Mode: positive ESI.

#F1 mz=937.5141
**+++, over 50%** 169.0505 [C8H9O4+]
**++, 15 to 50%** 109.0285 [C6H5O2+]; 331.1045
**+, up to 15%** 211.0618; 127.0402; 271.0840; 457.3733; 439.3596; 110.0353; 191.1815
Best ion formula, uncertain: C49H77O17+. This scan alone may not settle the call. Estimated probability 0.86. Elutes at 404 s.

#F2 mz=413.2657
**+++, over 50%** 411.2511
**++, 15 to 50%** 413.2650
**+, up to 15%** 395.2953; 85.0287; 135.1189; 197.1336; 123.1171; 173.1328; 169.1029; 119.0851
Ion formula C24H38NaO4+; adduct and structure open. This scan alone may not settle the call. Elutes at 353 s.

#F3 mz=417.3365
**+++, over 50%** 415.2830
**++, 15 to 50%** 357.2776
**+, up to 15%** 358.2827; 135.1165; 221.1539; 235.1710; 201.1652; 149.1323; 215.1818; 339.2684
Best ion formula, uncertain: C27H45O3+. Much of the strong signal is not assigned to this ion. Elutes at 366 s.

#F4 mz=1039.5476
**+++, over 50%** 423.3621 [C30H47O+]
**++, 15 to 50%** 145.0491 [C6H9O4+]; 424.3651; 405.3522 [C30H45+]
**+, up to 15%** 567.4070; 581.3858 [C36H53O6+]; 127.0394 [C6H7O3+]; 599.3923 [C36H55O7+]; 406.3570; 568.4078
[M+H]+ of C53H82O20; probably 3-Rha(1-2)Ara(1-2)GluA-22-DDMP Soyasaponenol B (NMR), CC1=C(O)C(=O)CC(OC2CC(C)(C)CC3C4=CCC5C6(C)CCC(OC7OC(C(=O)O)C(O)C(O)C7OC7OCC(O)C(O)C7OC7OC(C)C(O)C(O)C7O)C(C)(CO)C6CCC5(C)C4(C)CCC23C)O1 or a near isomer. Estimated probability 0.79. Elutes at 351 s.
Chance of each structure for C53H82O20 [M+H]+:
79% 3-Rha(1-2)Ara(1-2)GluA-22-DDMP Soyasaponenol B (NMR), CC1=C(O)C(=O)CC(OC2CC(C)(C)CC3C4=CCC5C6(C)CCC(OC7OC(C(=O)O)C(O)C(O)C7OC7OCC(O)C(O)C7OC7OC(C)C(O)C(O)C7O)C(C)(CO)C6CCC5(C)C4(C)CCC23C)O1
21% other

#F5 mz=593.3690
**+++, over 50%** 399.3268 [C27H43O2+ loss of C6H10O7]; 381.3152 [C27H41O+]
**++, 15 to 50%** 400.3336 [C27H44O2+•]; 417.3354 [C27H45O3+ loss of C6H8O6]; 382.3180; 241.1599 [C17H21O+]; 418.3416; 269.1898 [C19H25O+]; 95.0866 [C7H11+]; 175.1128 [C12H15O+]
C33H53O9+; most likely C33H52O9 as [M+H]+. No structure assigned. Estimated probability 0.74. Elutes at 365 s.

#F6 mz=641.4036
**+++, over 50%** 641.4030 [C36H58NaO8+ (precursor)]
**+, up to 15%** 185.0419 [C6H10NaO5+]; 171.0000
Best ion formula, uncertain: C36H58NaO8+. This scan alone may not settle the call. Estimated probability 0.87. Elutes at 387 s.
Chance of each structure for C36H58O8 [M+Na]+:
19% CC1(C)CCC2(C(=O)OC3OC(CO)C(O)C(O)C3O)CCC3(C)C(=CCC4C5(C)CCC(O)C(C)(C)C5CCC43C)C2C1
13% CC1CCC2(C(=O)OC3OC(CO)C(O)C(O)C3O)CCC3(C)C(=CCC4C5(C)CCC(O)C(C)(C)C5CCC43C)C2C1C
11% CC1CCC2(C(=O)OC3OC(CO)C(O)C(O)C3O)CCC3(C)C(=CCC4C5(C)CCCC(C)(C)C5CCC43C)C2C1(C)O
57% other

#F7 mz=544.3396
**+++, over 50%** 184.0734 [C5H15NO4P+]
**++, 15 to 50%** 104.1071 [C5H14NO+]
**+, up to 15%** 544.3405 [C28H51NO7P+ (precursor)]; 483.2467; 185.0764; 125.0004 [C2H6O4P+]; 526.3276; 146.9836; 86.0971; 484.2476
Likely the lipid LPC 20:4 (C28H50NO7P, [M+H]+). Estimated probability 0.89. Elutes at 387 s.

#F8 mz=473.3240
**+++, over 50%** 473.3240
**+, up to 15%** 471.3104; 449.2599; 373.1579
Best ion formula, uncertain: C27H46NaO5+. This scan alone may not settle the call. Elutes at 374 s.

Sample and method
Source: Acinonyx jubatus
Mass spectrometer: maXis
Run details: health: unhealthy (liver necrosis syndrome or other condition); material: feces
Data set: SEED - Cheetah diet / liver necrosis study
